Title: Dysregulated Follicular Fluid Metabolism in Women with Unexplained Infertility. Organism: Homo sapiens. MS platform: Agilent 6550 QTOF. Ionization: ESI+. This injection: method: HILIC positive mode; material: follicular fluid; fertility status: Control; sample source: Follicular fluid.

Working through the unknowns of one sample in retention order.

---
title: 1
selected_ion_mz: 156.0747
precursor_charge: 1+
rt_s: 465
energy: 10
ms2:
- [103.0369, 32]
- [110.0703, 999, "C5H8N3+ histidine immonium"]
- [111.0737, 72]
- [113.0695, 58, "C5H9N2O+ (loss of HNCO)"]
- [156.0750, 250, "C6H10N3O2+ (precursor)"]
Interpretation: Likely histidine, NC(Cc1c[nH]cn1)C(=O)O (C6H9N3O2, [M+H]+). Class: Carboxylic acids and derivatives. Estimated probability 0.90.
Candidates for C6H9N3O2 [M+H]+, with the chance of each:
  90% histidine, NC(Cc1c[nH]cn1)C(=O)O
  10% something else

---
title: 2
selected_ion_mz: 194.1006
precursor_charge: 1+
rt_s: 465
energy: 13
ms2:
- [102.0538, 999, "C4H8NO2+ (loss of C3H8O3)"]
- [103.0543, 35]
- [110.0594, 41, "C6H8NO+ (loss of CH8O4)"]
- [116.0688, 76, "C5H10NO2+ (loss of C2H6O3)"]
- [127.0196, 33]
- [128.0694, 112, "C6H10NO2+ (loss of CH6O3)"]
- [130.0532, 45]
- [130.0842, 38]
- [134.0795, 574, "C5H12NO3+ (loss of C2H4O2)"]
- [140.0675, 39]
- [158.0806, 44, "C7H12NO3+ (loss of 2 H2O)"]
- [176.0921, 118]
- [194.0999, 664, "C7H16NO5+ (precursor)"]
Interpretation: [M+H]+ of C7H15NO5; a weak lead is CC(NCC(O)C(O)CO)C(=O)O or something close to it. Estimated probability 0.53.
Candidates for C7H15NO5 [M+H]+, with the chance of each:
  46% CC(NCC(O)C(O)CO)C(=O)O
  54% something else

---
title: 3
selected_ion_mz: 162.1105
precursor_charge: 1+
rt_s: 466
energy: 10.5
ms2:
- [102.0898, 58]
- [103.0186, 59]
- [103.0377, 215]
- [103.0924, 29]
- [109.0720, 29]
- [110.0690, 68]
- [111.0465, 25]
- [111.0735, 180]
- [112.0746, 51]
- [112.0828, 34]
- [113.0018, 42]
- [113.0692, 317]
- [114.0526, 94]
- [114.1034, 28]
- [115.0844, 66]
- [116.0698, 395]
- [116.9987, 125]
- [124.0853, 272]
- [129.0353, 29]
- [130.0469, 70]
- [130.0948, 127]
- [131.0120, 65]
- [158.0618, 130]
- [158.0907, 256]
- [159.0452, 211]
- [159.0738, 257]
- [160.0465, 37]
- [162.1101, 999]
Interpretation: Ion formula probably C7H16NO3+. The call may need more than this one scan. Some main peaks are unassigned, so the spectrum may be mixed.

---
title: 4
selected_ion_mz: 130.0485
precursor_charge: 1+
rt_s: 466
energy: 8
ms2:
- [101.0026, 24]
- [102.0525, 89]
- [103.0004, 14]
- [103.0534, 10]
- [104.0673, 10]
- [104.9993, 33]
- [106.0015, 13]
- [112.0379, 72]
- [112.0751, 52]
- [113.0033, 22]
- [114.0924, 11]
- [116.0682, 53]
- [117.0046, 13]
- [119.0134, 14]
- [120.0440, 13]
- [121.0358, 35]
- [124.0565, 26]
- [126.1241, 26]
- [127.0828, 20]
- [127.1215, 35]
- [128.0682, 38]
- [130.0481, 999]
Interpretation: Ion formula probably C5H8NO3+.

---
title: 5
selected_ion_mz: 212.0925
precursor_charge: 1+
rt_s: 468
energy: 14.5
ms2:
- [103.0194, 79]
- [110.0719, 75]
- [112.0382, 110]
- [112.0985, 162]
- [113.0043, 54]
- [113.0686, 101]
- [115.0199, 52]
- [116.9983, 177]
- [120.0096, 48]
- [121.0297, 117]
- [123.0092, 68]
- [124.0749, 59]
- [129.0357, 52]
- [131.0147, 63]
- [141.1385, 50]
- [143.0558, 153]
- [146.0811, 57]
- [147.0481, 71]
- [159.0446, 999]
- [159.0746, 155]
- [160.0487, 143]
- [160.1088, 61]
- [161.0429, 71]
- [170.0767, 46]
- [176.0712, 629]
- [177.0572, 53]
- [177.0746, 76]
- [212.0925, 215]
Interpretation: Mass differences fit 2 H2O to 176.0712, C3H9NO2 to 121.0297. Low-mass fragments fit 124.0749 C7H10NO+, 112.0382 C5H6NO2+. No formula scored well. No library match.

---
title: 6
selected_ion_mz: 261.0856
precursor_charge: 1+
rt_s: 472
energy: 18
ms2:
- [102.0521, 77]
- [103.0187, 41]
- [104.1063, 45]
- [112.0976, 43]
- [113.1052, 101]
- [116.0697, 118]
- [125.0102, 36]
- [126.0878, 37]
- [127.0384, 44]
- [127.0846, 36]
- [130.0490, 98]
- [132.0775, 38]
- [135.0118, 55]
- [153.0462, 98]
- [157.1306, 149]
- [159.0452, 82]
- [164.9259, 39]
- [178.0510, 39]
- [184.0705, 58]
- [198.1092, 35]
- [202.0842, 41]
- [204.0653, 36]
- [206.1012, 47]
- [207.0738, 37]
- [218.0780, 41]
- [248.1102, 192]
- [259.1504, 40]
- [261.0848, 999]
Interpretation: Low-mass fragments fit 130.0490 C5H8NO3+, 127.0384 C6H7O3+, 116.0697 C5H10NO2+, 104.1063 C5H14NO+. Possible markers: 104.1063 (choline). No formula scored well. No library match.

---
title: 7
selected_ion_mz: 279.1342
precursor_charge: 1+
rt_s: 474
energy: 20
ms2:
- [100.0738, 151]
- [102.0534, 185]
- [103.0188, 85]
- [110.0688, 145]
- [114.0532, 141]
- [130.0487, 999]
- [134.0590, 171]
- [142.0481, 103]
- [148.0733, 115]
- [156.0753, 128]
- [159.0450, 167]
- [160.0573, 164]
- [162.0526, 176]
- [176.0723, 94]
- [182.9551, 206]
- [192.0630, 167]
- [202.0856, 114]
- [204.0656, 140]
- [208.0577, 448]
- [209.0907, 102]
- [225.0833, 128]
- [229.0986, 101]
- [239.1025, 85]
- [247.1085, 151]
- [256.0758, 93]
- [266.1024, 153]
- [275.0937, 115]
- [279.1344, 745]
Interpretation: Mass differences fit CH4O to 247.1085. Low-mass fragments fit 130.0487 C5H8NO3+, 114.0532 C5H8NO2+, 102.0534 C4H8NO2+. No formula scored well. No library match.

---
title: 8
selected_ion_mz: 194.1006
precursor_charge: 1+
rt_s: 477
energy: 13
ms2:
- [102.0532, 999, "C4H8NO2+ (loss of C3H8O3)"]
- [103.0182, 79]
- [104.0682, 101]
- [110.0574, 92]
- [116.0693, 99, "C5H10NO2+ (loss of C2H6O3)"]
- [116.9992, 107]
- [128.0714, 83]
- [129.0345, 100]
- [130.0473, 224]
- [130.0906, 47]
- [131.0136, 111]
- [133.0323, 63]
- [134.0575, 46]
- [134.0792, 991, "C5H12NO3+ (loss of C2H4O2)"]
- [135.0087, 387]
- [135.0422, 61]
- [135.0835, 74]
- [136.0136, 42]
- [137.0063, 48]
- [137.0641, 59]
- [141.0349, 128]
- [144.1116, 81]
- [149.0232, 44]
- [159.0451, 802]
- [160.0507, 44]
- [176.0905, 56, "C7H14NO4+ (loss of H2O)"]
- [191.0739, 50]
- [194.1001, 497, "C7H16NO5+ (precursor)"]
Interpretation: Ion C7H16NO5+, likely [M+H]+ of C7H15NO5; structure open. Estimated probability 0.76.
Candidates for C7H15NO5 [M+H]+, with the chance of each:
  10% CC(NCC(O)C(O)CO)C(=O)O
  5% CC(O)C(NC(C)C(O)O)C(=O)O
  3% O=C(O)CCNCC(O)C(O)CO (in silico)
  82% something else
